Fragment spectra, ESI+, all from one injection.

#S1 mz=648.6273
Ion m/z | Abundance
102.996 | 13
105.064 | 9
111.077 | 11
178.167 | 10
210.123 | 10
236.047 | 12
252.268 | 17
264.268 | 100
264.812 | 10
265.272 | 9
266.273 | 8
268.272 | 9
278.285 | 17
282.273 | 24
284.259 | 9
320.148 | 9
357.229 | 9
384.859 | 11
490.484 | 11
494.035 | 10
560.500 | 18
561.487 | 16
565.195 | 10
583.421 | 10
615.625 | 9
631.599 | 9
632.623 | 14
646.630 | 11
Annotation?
Probably Cer 42:2;O2, C42H81NO3, as [M+H]+. RT 756 s.

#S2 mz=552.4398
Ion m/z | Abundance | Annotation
87.043 | 9 | C4H7O2+
125.117 | 8 | 
133.088 | 8 | 
157.088 | 8 | 
165.050 | 6 | 
200.100 | 7 | 
205.108 | 6 | 
256.256 | 8 | 
260.159 | 8 | 
268.305 | 9 | 
269.240 | 8 | 
286.178 | 17 | 
288.194 | 100 | C18H26NO2+
289.195 | 18 | 
297.285 | 5 | 
298.338 | 6 | 
311.286 | 7 | 
316.223 | 6 | 
341.400 | 8 | 
417.246 | 6 | 
431.311 | 8 | 
457.274 | 7 | 
522.595 | 6 | 
530.344 | 7 | 
533.540 | 7 | 
550.353 | 5 | 
550.627 | 42 | 
552.448 | 6 | precursor
Annotation?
Tentative composition C36H58NO3+. RT 763 s.

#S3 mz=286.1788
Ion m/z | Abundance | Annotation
105.954 | 7 | 
118.071 | 6 | 
130.062 | 7 | 
141.968 | 5 | 
145.947 | 5 | 
146.059 | 29 | C9H8NO+
147.067 | 12 | 
148.060 | 5 | 
148.068 | 5 | 
157.116 | 6 | 
159.069 | 6 | 
162.050 | 5 | 
174.053 | 19 | 
175.062 | 100 | 
176.068 | 12 | 
186.054 | 80 | C11H8NO2+
186.087 | 6 | 
187.054 | 10 | 
188.068 | 14 | 
189.074 | 10 | 
200.070 | 15 | C12H10NO2+ (C6H14 lost)
200.106 | 8 | C13H14NO+ (C5H10O lost)
200.800 | 8 | 
201.075 | 10 | 
202.085 | 19 | C12H12NO2+ (C6H12 lost)
214.127 | 5 | 
217.104 | 6 | 
286.182 | 37 | precursor
Identity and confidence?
C18H24NO2+; most likely C18H23NO2 as [M+H]+. No structure assigned. A better scan would help confirm this. RT 764 s.
Possible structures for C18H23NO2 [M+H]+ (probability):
1-hydroxy-2-(non-1-en-1-yl)quinolin-4-one, CCCCCCCC=Cc1cc(=O)c2ccccc2n1O: 0.16
none of these: 0.84

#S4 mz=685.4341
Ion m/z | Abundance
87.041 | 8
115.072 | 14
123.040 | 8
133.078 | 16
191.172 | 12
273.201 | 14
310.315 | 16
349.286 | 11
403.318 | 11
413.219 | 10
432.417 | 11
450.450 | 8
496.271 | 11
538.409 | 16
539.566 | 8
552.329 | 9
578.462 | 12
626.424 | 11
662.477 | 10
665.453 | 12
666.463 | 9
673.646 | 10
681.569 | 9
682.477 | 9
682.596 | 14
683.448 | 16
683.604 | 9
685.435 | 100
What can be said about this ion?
The ion is C42H63NaO4P+. Another ion of the same compound would help confirm this. RT 766 s.

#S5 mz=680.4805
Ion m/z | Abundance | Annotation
184.076 | 7 | C12H10NO+
310.308 | 7 | C20H40NO+
359.378 | 9 | 
363.376 | 9 | 
383.141 | 7 | C22H24O4P+
439.202 | 24 | C26H32O4P+
440.212 | 7 | 
441.207 | 7 | 
477.979 | 7 | 
495.264 | 53 | C30H40O4P+
496.272 | 22 | 
497.271 | 10 | 
537.396 | 13 | 
538.400 | 7 | C31H57NO4P+
550.524 | 7 | 
551.328 | 78 | C34H48O4P+
552.329 | 37 | 
553.332 | 11 | 
554.336 | 10 | 
583.369 | 7 | 
607.390 | 100 | C38H56O4P+ (C4H11N lost)
608.395 | 15 | 
609.404 | 7 | C38H58O4P+ (C4H9N lost)
663.455 | 68 | C42H64O4P+ (NH3 lost)
664.451 | 32 | C41H63NO4P+ (CH4 lost)
671.081 | 7 | 
677.412 | 30 | 
678.406 | 19 | 
Which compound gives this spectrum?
Tentative composition C42H67NO4P+. RT 769 s.

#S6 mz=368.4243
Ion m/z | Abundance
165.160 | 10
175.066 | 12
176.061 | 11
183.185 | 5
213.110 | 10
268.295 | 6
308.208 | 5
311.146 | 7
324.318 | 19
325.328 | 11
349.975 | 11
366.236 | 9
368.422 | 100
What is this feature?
Tentative composition C25H54N+. A better scan would help confirm this. RT 787 s.

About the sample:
Source given for the study: Homo sapiens
MS platform: maXis
Preparation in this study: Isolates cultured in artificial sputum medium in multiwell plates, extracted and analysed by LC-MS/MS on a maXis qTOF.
Material: culture
Medium: artificial sputum medium
Title: CF Strains ASM Media
